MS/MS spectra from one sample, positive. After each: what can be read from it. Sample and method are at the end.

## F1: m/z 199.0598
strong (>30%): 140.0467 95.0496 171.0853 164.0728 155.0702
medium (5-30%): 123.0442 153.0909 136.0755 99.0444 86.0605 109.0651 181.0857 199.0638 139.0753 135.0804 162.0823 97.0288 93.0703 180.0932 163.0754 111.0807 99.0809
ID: Tentatively Syringic acid, COc1cc(C(=O)O)cc(OC)c1O or a related isomer (C9H10O5, [M+H]+). Estimated probability 0.52. RT = 63 s.
Peak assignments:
155.0702 C8H11O3+ (loss of CO2)
140.0467 C7H8O3+•
123.0442 C7H7O2+ (loss of C2H4O3)
111.0807 C7H11O+ (loss of C2O4)
109.0651 C7H9O+ (loss of C2H2O4)
99.0809 C6H11O+ (loss of C3O4)
99.0444 C5H7O2+
97.0288 C5H5O2+
95.0496 C6H7O+
93.0703 C7H9+
Structure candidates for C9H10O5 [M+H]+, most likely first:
33% Syringic acid, COc1cc(C(=O)O)cc(OC)c1O
16% 3-Hydroxy-4,5-dimethoxybenzoic acid, COc1cc(C(=O)O)cc(O)c1OC
51% none of these

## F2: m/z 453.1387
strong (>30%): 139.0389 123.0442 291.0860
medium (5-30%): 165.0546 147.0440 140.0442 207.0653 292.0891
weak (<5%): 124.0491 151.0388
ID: Tentatively Catechin 7-O-glucopyranoside, OCC1OC(Oc2cc(O)c3c(c2)OC(c2ccc(O)c(O)c2)C(O)C3)C(O)C(O)C1O or a related isomer (C21H24O11, [M+H]+). Likely class: Flavonoids. Estimated probability 0.50. RT = 64 s.
Peak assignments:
291.0860 C15H15O6+
207.0653 C11H11O4+
165.0546 C9H9O3+
147.0440 C9H7O2+
139.0389 C7H7O3+
123.0442 C7H7O2+
Structure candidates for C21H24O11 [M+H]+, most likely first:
50% Catechin 7-O-glucopyranoside, OCC1OC(Oc2cc(O)c3c(c2)OC(c2ccc(O)c(O)c2)C(O)C3)C(O)C(O)C1O
17% Catechin-5-O-glucoside, OCC1OC(Oc2cc(O)cc3c2CC(O)C(c2ccc(O)c(O)c2)O3)C(O)C(O)C1O
7% Catechin 4'-O-glucopyranoside, OCC1OC(Oc2ccc(C3Oc4cc(O)cc(O)c4CC3O)cc2O)C(O)C(O)C1O
5% Catechin 3'-glucoside, OCC1OC(Oc2cc(C3Oc4cc(O)cc(O)c4CC3O)ccc2O)C(O)C(O)C1O
21% none of these

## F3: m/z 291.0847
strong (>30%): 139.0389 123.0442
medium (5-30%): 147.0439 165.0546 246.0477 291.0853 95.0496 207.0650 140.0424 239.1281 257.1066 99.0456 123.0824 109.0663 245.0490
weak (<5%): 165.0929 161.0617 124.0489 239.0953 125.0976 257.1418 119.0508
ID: Ion formula probably C15H15O6+. Estimated probability 0.80. RT = 64 s.
Peak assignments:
291.0853 C15H15O6+ precursor
207.0650 C11H11O4+ (loss of C4H4O2)
165.0546 C9H9O3+
147.0439 C9H7O2+
139.0389 C7H7O3+
123.0442 C7H7O2+
95.0496 C6H7O+

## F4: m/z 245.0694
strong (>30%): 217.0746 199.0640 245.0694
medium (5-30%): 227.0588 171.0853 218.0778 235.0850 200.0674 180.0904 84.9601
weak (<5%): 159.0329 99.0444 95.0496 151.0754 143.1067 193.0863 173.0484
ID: Reads as metal adduct ion. Estimated probability 0.85. RT = 64 s

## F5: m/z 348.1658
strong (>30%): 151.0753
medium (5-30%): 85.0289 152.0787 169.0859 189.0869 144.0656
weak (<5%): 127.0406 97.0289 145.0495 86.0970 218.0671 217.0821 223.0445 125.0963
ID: Likely COc1cc(CCO)ccc1OC1OC(CO)C(O)C(O)C1O or a close isomer (C15H22O8, [M+NH4]+). Likely class: Organooxygen compounds. Estimated probability 0.78. RT = 65 s.
Peak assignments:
169.0859 C9H13O3+
151.0753 C9H11O2+
145.0495 C6H9O4+
97.0289 C5H5O2+
85.0289 C4H5O2+
Structure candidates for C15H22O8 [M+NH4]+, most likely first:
12% COc1cc(CCO)ccc1OC1OC(CO)C(O)C(O)C1O
8% COc1cc(CCOC2OC(CO)C(O)C(O)C2O)ccc1O
3% COc1ccc(CCO)cc1OC1OC(CO)C(O)C(O)C1O (in silico)
77% none of these

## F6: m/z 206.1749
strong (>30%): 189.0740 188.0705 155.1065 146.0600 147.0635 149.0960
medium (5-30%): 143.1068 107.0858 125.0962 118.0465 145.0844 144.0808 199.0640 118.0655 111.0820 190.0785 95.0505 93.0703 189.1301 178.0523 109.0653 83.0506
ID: Ion formula probably C10H24NO3+. Some main peaks are unassigned, so the spectrum may be mixed. RT = 66 s

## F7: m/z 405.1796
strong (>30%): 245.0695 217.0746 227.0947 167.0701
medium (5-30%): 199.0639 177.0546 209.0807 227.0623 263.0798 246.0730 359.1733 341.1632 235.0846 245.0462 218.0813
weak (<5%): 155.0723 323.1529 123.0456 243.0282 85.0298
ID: Ranked ion formulas (unconfirmed): C16H29N4O6S+, score 0.17. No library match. RT = 66 s

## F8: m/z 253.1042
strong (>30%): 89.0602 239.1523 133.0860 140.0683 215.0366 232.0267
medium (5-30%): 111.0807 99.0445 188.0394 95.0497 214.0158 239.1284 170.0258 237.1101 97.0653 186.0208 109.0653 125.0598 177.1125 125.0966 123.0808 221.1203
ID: Ion formula probably C11H18NaO5+. A better scan would help confirm this. RT = 66 s

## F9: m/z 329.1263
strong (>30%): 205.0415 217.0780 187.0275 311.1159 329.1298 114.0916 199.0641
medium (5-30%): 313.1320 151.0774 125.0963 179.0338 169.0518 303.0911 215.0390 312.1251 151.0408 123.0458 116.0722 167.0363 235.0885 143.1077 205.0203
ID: Neutral losses: H2O to 311.1159. Low-mass fragments fit 114.0916 C6H12NO+. Ranked ion formulas (unconfirmed): C15H22ClN2O4+, score 0.09. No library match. RT = 66 s

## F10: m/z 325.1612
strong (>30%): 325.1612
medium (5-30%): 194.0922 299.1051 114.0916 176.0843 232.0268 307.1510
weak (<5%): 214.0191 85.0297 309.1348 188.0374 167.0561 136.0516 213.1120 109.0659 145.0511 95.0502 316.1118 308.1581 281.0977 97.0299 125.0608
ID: Ion formula probably C15H26NaO6+. A better scan would help confirm this. RT = 70 s

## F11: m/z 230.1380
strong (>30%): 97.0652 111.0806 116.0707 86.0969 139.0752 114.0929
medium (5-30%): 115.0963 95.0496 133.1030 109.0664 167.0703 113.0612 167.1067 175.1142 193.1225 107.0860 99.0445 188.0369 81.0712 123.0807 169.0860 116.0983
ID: Ion formula probably C11H20NO4+. Estimated probability 0.79. RT = 71 s.
Peak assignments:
169.0860 C9H13O3+ (loss of C2H7NO)
167.1067 C10H15O2+ (loss of CH5NO2)
167.0703 C9H11O3+ (loss of C2H9NO)
139.0752 C8H11O2+ (loss of C3H9NO2)
111.0806 C7H11O+
107.0860 C8H11+
99.0445 C5H7O2+
97.0652 C6H9O+
95.0496 C6H7O+

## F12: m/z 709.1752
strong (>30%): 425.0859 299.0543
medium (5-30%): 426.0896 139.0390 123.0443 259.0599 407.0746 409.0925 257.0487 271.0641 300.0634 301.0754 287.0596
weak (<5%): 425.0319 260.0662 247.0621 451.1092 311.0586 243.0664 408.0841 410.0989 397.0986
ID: Tentatively Epicatechin-(2alpha->7,4alpha->8)-epicatechin 3-arabinoside, Oc1cc(O)c2c(c1)OC1(c3ccc(O)c(O)c3)Oc3cc(O)c4c(c3C2C1OC1OCC(O)C(O)C1O)OC(c1ccc(O)c(O)c1)C(O)C4 or a related isomer (C35H32O16, [M+H]+). Likely class: Flavonoids. Estimated probability 0.52. RT = 71 s.
Peak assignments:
451.1092 C17H23O14+
425.0859 C22H17O9+
409.0925 C22H17O8+
407.0746 C22H15O8+
301.0754 C9H17O11+
300.0634 C16H12O6+•
299.0543 C16H11O6+
259.0599 C14H11O5+
139.0390 C7H7O3+
123.0443 C7H7O2+
Structure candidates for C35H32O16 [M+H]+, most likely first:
41% Epicatechin-(2alpha->7,4alpha->8)-epicatechin 3-arabinoside, Oc1cc(O)c2c(c1)OC1(c3ccc(O)c(O)c3)Oc3cc(O)c4c(c3C2C1OC1OCC(O)C(O)C1O)OC(c1ccc(O)c(O)c1)C(O)C4
6% Oc1cc(O)c2c(c1)OC1(c3ccc(O)c(O)c3)Oc3cc(O)c4c(c3C2C1O)OC(c1ccc(O)c(O)c1)C(OC1OCC(O)C(O)C1O)C4 (in silico)
53% none of these

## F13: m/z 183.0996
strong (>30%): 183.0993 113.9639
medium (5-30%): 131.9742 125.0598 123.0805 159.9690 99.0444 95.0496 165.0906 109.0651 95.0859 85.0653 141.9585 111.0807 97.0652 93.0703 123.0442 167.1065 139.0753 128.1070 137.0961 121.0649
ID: Low-mass fragments fit 137.0961 C9H13O+, 125.0598 C7H9O2+, 123.0442 C7H7O2+, 111.0807 C7H11O+, 109.0651 C7H9O+, 85.0653 C5H9O+. No formula scored well. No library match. RT = 71 s

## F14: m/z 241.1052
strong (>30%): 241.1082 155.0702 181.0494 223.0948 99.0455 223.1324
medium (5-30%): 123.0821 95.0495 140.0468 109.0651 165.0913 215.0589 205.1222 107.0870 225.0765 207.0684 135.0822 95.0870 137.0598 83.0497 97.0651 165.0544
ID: Neutral losses: H2O to 223.0948. Low-mass fragments fit 155.0702 C8H11O3+, 97.0651 C6H9O+, 83.0497 C5H7O+. No formula scored well. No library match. RT = 71 s

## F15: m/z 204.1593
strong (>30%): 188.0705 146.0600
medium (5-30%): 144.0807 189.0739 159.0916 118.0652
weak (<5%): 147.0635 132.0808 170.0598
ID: Ion formula probably C10H22NO3+. A better scan would help confirm this. Some main peaks are unassigned, so the spectrum may be mixed. RT = 72 s

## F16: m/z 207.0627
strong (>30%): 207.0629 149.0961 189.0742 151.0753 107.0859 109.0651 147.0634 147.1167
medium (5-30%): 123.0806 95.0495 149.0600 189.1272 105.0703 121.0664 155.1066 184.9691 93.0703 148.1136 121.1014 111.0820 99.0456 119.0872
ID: Composition C9H12NaO4+; not identified further. Another ion of the same compound would help confirm this. RT = 72 s

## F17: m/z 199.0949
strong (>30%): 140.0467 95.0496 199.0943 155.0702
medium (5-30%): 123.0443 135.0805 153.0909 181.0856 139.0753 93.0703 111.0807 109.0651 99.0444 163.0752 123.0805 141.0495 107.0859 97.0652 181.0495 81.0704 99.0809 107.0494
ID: Neutral losses: H2O to 181.0856. Low-mass fragments fit 155.0702 C8H11O3+, 123.0443 C7H7O2+, 111.0807 C7H11O+, 109.0651 C7H9O+, 107.0859 C8H11+, 107.0494 C7H7O+, 99.0809 C6H11O+, 99.0444 C5H7O2+, 97.0652 C6H9O+. No formula scored well. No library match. RT = 73 s

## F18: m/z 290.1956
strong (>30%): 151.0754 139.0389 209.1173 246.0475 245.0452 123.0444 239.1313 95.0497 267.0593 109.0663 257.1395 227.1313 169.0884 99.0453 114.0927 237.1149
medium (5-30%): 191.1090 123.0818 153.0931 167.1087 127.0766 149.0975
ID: Ion formula probably C14H28NO5+. RT = 74 s

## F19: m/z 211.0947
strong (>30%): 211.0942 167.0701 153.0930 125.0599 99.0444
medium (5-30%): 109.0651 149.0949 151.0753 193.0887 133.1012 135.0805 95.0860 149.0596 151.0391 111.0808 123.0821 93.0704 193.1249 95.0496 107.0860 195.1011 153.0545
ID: Ion formula probably C9H16NaO4+. The call may need more than this one scan. RT = 75 s

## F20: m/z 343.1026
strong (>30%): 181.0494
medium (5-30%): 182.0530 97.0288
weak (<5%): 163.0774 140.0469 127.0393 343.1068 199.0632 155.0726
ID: Tentatively COc1cc(C(=O)OCC2OC(O)C(O)C(O)C2O)cc(OC)c1O or a related isomer (C15H20O10, [M+H-H2O]+). A better scan would help confirm this. Estimated probability 0.61. RT = 75 s.
Peak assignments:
181.0494 C9H9O4+
127.0393 C6H7O3+
97.0288 C5H5O2+
Structure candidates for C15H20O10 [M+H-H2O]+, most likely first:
61% COc1cc(C(=O)OCC2OC(O)C(O)C(O)C2O)cc(OC)c1O
39% none of these

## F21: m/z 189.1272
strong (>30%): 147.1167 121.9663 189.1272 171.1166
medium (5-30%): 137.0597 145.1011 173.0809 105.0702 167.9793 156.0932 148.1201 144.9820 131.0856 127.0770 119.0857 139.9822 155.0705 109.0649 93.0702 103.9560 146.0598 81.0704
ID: Composition C13H17O+; not identified further. A better scan would help confirm this. Estimated probability 0.92. RT = 75 s.
Peak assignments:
189.1272 C13H17O+ precursor
171.1166 C13H15+ (loss of H2O)
156.0932 C12H12+•
147.1167 C11H15+ (loss of C2H2O)
145.1011 C11H13+ (loss of C2H4O)
131.0856 C10H11+ (loss of C3H6O)
119.0857 C9H11+ (loss of C4H6O)
109.0649 C7H9O+ (loss of C6H8)
105.0702 C8H9+ (loss of C5H8O)
93.0702 C7H9+ (loss of C6H8O)
81.0704 C6H9+

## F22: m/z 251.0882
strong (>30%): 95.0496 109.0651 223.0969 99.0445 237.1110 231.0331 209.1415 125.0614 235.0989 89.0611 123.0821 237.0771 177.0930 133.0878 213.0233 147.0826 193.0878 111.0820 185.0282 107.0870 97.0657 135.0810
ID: Ion formula probably C11H16NaO5+. Another ion of the same compound would help confirm this. RT = 76 s

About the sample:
Listed for the study as a whole: Homo sapiens, environmental samples
MS platform: Orbitrap (Q-Exactive)
Preparation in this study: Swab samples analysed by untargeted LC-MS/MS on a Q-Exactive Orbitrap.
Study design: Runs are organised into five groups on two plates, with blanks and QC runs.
Sample: material: swab
